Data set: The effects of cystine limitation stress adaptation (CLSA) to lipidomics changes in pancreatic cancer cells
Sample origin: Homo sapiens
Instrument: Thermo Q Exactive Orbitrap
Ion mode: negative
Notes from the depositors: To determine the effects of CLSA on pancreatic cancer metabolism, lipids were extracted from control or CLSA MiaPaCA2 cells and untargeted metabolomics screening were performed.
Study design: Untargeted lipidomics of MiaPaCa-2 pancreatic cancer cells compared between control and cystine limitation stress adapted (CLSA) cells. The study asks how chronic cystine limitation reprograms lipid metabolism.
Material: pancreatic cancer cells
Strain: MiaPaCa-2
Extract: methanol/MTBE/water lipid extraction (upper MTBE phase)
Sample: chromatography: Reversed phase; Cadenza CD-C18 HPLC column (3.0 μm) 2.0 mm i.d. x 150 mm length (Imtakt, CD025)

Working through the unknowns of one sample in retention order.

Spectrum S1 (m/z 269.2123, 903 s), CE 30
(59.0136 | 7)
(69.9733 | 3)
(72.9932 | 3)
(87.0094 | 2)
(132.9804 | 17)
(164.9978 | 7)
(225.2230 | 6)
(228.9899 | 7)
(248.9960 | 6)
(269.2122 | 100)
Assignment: Best ion formula, uncertain: C16H29O3-.

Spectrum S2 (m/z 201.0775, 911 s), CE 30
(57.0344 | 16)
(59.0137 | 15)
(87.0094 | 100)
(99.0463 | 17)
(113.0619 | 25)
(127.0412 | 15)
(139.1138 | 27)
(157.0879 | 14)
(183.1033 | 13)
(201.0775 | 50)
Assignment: Best ion formula, uncertain: C9H13O5-.
Annotated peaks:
- 201.0775: C9H13O5- (precursor)
- 157.0879: C8H13O3- (CO2 lost)
- 87.0094: C3H3O3-
- 59.0137: C2H3O2-
- 57.0344: C3H5O-

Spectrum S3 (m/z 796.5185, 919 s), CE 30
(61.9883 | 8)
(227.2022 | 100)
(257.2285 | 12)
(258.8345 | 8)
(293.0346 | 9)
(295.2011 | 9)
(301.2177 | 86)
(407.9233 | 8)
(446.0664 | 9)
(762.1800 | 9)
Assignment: Likely formula C42H74NO8P ([M+HCOO]-, ion C43H75NO10P-). A better scan would help confirm this.
Annotated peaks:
- 301.2177: C20H29O2-
- 257.2285: C19H29-
- 227.2022: C14H27O2-

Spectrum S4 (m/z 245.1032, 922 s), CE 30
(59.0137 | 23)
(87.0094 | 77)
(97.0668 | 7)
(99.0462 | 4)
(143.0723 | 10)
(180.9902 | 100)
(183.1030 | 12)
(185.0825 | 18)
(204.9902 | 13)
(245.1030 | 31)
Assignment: The ion is C11H17O6-. The spectrum may be mixed.
Annotated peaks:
- 245.1030: C11H17O6- (precursor)
- 185.0825: C9H13O4- (C2H4O2 lost)
- 183.1030: C10H15O3- (CH2O3 lost)
- 143.0723: C7H11O3-
- 99.0462: C5H7O2-
- 97.0668: C6H9O-
- 87.0094: C3H3O3-
- 59.0137: C2H3O2-

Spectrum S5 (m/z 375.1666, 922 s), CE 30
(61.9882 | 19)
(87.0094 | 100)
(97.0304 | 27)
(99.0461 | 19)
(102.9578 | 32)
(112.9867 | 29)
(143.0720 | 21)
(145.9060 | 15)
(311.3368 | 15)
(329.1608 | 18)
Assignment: Precursor loses CH2O2 to 329.1608. Fragments with one fitting formula: 143.0720 C7H11O3-, 87.0094 C3H3O3-.

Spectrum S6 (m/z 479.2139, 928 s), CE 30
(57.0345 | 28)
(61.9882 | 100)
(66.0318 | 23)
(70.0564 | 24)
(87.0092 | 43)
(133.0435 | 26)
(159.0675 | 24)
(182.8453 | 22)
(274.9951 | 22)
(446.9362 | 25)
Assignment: Fragments with one fitting formula: 87.0092 C3H3O3-, 57.0345 C3H5O-.

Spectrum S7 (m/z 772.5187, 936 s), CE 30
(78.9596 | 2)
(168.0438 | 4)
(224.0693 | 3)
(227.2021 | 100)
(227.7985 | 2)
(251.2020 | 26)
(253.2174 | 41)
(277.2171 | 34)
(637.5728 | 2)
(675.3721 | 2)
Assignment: Best ion formula, uncertain: C41H75NO10P-. Class: Glycerophospholipids.
Annotated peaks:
- 277.2171: C18H29O2-
- 253.2174: C16H29O2-
- 251.2020: C16H27O2-
- 227.2021: C14H27O2-
- 168.0438: C4H11NO4P-

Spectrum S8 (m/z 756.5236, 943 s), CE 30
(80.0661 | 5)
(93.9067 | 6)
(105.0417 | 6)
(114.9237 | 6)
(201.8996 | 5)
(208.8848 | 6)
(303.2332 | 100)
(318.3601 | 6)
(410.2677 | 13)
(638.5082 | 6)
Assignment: Unknown.

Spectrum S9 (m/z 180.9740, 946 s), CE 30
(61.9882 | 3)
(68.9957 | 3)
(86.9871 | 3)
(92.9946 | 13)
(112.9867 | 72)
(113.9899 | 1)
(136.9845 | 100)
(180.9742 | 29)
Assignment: Reads as inorganic or metal-containing ion.

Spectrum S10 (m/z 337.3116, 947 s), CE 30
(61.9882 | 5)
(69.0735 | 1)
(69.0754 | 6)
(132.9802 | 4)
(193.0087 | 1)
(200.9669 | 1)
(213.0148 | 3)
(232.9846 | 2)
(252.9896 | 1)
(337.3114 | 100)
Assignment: Best ion formula, uncertain: C22H41O2-.

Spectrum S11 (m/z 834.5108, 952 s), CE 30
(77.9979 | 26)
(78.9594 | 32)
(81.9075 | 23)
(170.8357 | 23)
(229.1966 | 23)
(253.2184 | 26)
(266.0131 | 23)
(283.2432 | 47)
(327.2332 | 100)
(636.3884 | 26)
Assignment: Likely formula C49H74NO8P ([M-H]-, ion C49H73NO8P-). Class: Glycerophospholipids. A better scan would help confirm this.
Annotated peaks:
- 327.2332: C22H31O2-
- 283.2432: C21H31-
- 253.2184: C16H29O2-
- 229.1966: C17H25-
- 78.9594: O3P-
- 77.9979: C4NO-

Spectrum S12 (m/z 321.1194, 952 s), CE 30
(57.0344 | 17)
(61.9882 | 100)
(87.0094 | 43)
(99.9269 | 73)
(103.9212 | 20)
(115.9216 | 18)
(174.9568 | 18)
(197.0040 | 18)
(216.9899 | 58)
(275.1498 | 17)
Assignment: Best ion formula, uncertain: C13H21O9-. This ion alone may not settle the call. Some main peaks are unassigned, so the spectrum may be mixed. The spectrum may be mixed.

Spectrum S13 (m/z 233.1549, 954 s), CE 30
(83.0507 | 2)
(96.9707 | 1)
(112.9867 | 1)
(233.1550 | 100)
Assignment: The ion is C15H21O2-. A better scan would help confirm this.
Annotated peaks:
- 233.1550: C15H21O2- (precursor)
- 83.0507: C5H7O-

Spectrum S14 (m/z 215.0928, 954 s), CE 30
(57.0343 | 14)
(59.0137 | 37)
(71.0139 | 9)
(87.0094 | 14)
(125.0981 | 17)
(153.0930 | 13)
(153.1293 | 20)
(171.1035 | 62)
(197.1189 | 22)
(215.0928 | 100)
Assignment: Best ion formula, uncertain: C10H15O5-. The spectrum may be mixed.
Annotated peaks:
- 215.0928: C10H15O5- (precursor)
- 171.1035: C9H15O3- (CO2 lost)
- 153.0930: C9H13O2- (CH2O3 lost)
- 125.0981: C8H13O- (C2H2O4 lost)
- 87.0094: C3H3O3-
- 71.0139: C3H3O2-
- 59.0137: C2H3O2-
- 57.0343: C3H5O-

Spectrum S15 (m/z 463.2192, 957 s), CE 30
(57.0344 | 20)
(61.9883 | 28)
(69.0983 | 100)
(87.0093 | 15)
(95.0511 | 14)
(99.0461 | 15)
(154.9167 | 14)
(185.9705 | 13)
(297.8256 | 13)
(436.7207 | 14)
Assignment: Fragments with one fitting formula: 99.0461 C5H7O2-, 95.0511 C6H7O-, 87.0093 C3H3O3-, 57.0344 C3H5O-.
